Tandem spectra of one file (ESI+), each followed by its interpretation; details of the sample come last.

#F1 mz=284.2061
89.060:100[C4H9O2+] 133.086:43 73.065:17[C4H9O+] 117.091:16[C6H13O2+] 267.180:11[C12H27O6+] 239.149:10[C10H23O6+] 83.086:8[C6H11+] 57.070:8[C4H9+] 69.070:8[C5H9+] 177.113:7 71.086:7[C5H11+] 95.085:6[C7H11+] 81.070:6[C6H9+] 90.063:5 55.055:5[C4H7+] 97.101:5[C7H13+] 134.089:5 242.070:5
Result: [M+NH4]+ of C12H26O6; best candidate, uncertain: 3,6,9,12,15-Pentaoxaheptadecan-1-ol, CCOCCOCCOCCOCCOCCO. Likely class: Organooxygen compounds. (p = 0.58). It comes off at 2.5 min.
Structure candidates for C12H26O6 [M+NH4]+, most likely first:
3,6,9,12,15-Pentaoxaheptadecan-1-ol, CCOCCOCCOCCOCCOCCO, p=58%
not listed, p=42%

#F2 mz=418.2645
89.060:100[C4H9O2+] 87.044:64[C4H7O2+] 133.086:61 131.070:23[C6H11O3+] 177.112:16[C8H17O4+] 327.201:14[C14H31O8+] 175.096:12[C8H15O4+] 103.075:8[C5H11O2+] 59.050:7[C3H7O+] 283.174:6[C12H27O7+] 103.039:4 163.096:4 107.070:3 339.201:3 134.089:3 219.122:3 90.063:3 239.149:2
Result: C17H40NO10+; most likely C17H36O10 as [M+NH4]+. No structure assigned. (p = 0.81). It comes off at 2.5 min.

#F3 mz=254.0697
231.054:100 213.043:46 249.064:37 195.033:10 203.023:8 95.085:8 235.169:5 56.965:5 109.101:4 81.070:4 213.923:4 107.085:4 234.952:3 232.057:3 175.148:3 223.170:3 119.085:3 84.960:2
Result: Reads as metal adduct ion. (p = 0.73). It comes off at 2.5 min.

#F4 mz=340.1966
103.039:100[C4H7O3+] 89.060:42[C4H9O2+] 133.086:36 87.044:31[C4H7O2+] 340.196:15[precursor] 147.065:15[C6H11O4+] 131.070:12[C6H11O3+] 235.117:7[C10H19O6+] 175.096:6[C8H15O4+] 191.091:6[C8H15O5+] 323.169:5[C14H27O8+] 207.123:5[C9H19O5+] 59.050:5[C3H7O+] 121.086:5[C5H13O3+] 103.075:5[C5H11O2+] 177.112:3 163.096:3 107.070:3
Result: [M+NH4]+ of C14H26O8; best candidate, uncertain: 1,4,7,10,13,16,19-heptaoxacyclohenicosan-2-one, O=C1COCCOCCOCCOCCOCCOCCO1. (p = 0.64). It comes off at 2.5 min.
Structure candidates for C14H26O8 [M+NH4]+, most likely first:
1,4,7,10,13,16,19-heptaoxacyclohenicosan-2-one, O=C1COCCOCCOCCOCCOCCOCCO1, p=64%
not listed, p=36%

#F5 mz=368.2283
368.227:100[precursor] 345.159:24 103.039:21[C4H7O3+] 227.105:21 87.044:17[C4H7O2+] 89.060:16 147.117:14[C11H15+] 133.086:12 297.136:12 95.085:10[C7H11+] 81.070:10[C6H9+] 327.147:10 109.101:10[C8H13+] 136.076:9[C8H10NO+] 86.097:9[C5H12N+] 84.081:9[C5H10N+] 70.065:9[C4H8N+] 161.133:8[C12H17+]
Result: Tentative composition C17H30N5O4+. This scan alone may not settle the call. (p = 0.79). It comes off at 2.5 min.
Structure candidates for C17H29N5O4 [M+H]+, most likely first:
CCC(C)C(NC(=O)C(N)Cc1cnc[nH]1)C(=O)NC(C(=O)O)C(C)C, p=7%
CC(C)CC(N)C(=O)NC(Cc1cnc[nH]1)C(=O)NC(C(=O)O)C(C)C, p=5%
not listed, p=88%

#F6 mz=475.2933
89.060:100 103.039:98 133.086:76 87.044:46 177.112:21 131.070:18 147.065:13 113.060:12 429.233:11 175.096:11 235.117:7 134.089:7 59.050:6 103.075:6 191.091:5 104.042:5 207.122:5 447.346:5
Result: C20H44NO11+; most likely C20H40O11 as [M+NH4]+. No structure assigned. What was isolated is the M+1 isotope of that ion. (p = 0.85). It comes off at 2.6 min.

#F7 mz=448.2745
87.044:100[C4H7O2+] 89.060:29[C4H9O2+] 131.070:16[C6H11O3+] 133.086:14 113.060:13[C6H9O2+] 175.097:6[C8H15O4+] 73.029:5[C3H5O2+] 129.055:5[C6H9O3+] 306.118:4 95.049:4 219.122:4 177.112:4 73.065:3 157.086:3 117.091:3 88.047:3 59.050:3 395.227:2
Result: Tentative composition C18H42NO11+. (p = 0.66). It comes off at 2.5 min.

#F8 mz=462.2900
89.060:100[C4H9O2+] 87.044:61[C4H7O2+] 133.086:61 131.070:19[C6H11O3+] 177.112:16[C8H17O4+] 175.096:13[C8H15O4+] 371.227:9[C16H35O9+] 103.075:7[C5H11O2+] 59.050:6[C3H7O+] 103.039:4 327.201:3 90.063:3 219.122:3 134.089:2 221.138:2 107.070:2 147.101:2 447.347:2
Result: Tentatively OCCOCCOCCOCCOCCOCCOCCOCCOCCOCO or a related isomer (C19H40O11, [M+NH4]+). (p = 0.51). It comes off at 2.6 min.

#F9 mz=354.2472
89.060:100[C4H9O2+] 227.104:99 354.249:84[precursor] 133.086:46 150.055:34[C8H8NO2+] 152.071:28[C8H10NO2+] 130.065:26 281.128:20 225.086:20 73.029:19[C3H5O2+] 180.065:15 205.091:15 87.044:13[C4H7O2+] 163.087:13 249.102:11 164.071:11[C9H10NO2+] 198.076:10 275.117:10
Result: The ion is C16H36NO7+. This scan alone may not settle the call. (p = 0.95). It comes off at 2.5 min.

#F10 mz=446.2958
89.060:100[C4H9O2+] 133.086:68 87.044:46[C4H7O2+] 129.054:46[C6H9O3+] 103.039:22[C4H7O3+] 131.070:18[C6H11O3+] 177.112:18[C8H17O4+] 175.096:11[C8H15O4+] 85.028:11[C4H5O2+] 327.201:10[C14H31O8+] 173.081:9[C8H13O4+] 283.174:8[C12H27O7+] 103.075:5[C5H11O2+] 147.065:5[C6H11O4+] 239.149:4[C10H23O6+] 163.096:4[C7H15O4+] 446.293:4[precursor] 411.223:4
Result: C19H44NO10+; most likely C19H40O10 as [M+NH4]+. No structure assigned. Likely class: Organooxygen compounds. (p = 0.80). It comes off at 2.5 min.
Structure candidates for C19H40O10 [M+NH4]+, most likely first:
nonaethylene glycol monomethyl ether, COCCOCCOCCOCCOCCOCCOCCOCCOCCO, p=30%
CC(O)COCCOCCOCCOCCOCCOCCOCCOCCO, p=3%
not listed, p=67%

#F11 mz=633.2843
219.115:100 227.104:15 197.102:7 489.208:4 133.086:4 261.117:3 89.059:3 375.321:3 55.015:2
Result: Tentative composition C27H42N6NaO10+. Another ion of the same compound would help confirm this. (p = 0.77). It comes off at 2.5 min.

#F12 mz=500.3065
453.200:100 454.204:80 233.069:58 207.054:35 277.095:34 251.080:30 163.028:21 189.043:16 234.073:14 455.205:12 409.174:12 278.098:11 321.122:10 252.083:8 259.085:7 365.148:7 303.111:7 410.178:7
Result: Tentative composition C23H42N5O7+. This scan alone may not settle the call. Some main peaks are unassigned, so the spectrum may be mixed. It comes off at 2.5 min.

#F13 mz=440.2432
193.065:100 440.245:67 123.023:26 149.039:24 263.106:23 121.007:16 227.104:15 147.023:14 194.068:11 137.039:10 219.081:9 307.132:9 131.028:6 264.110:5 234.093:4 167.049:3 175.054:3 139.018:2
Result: Tentative composition C17H39NNaO10+. Another ion of the same compound would help confirm this. It comes off at 2.6 min.

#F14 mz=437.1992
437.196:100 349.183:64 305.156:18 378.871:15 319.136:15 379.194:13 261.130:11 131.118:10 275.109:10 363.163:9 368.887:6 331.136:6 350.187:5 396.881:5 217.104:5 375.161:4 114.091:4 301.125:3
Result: Tentative formulas, best first: C24H29N4O2S+ (79% of fragment height). Losses from the precursor: C5H8O4 to 305.156. Low-mass fragments fit 114.091 C6H12NO+. It comes off at 2.5 min.

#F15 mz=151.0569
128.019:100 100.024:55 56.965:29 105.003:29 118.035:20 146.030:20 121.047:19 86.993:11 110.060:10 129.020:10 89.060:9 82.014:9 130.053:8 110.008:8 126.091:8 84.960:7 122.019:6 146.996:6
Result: Losses from the precursor: CH2O to 121.047. It comes off at 2.5 min.

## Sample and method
Source: Homo sapiens
MS platform: Q Exactive
Study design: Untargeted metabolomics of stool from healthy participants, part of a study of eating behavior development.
Material: stool
Extract: ethanol-water (9:1)
Clinical group: healthy
Method: C18 RP-UHPLC, Q Exactive, positive mode
Dataset: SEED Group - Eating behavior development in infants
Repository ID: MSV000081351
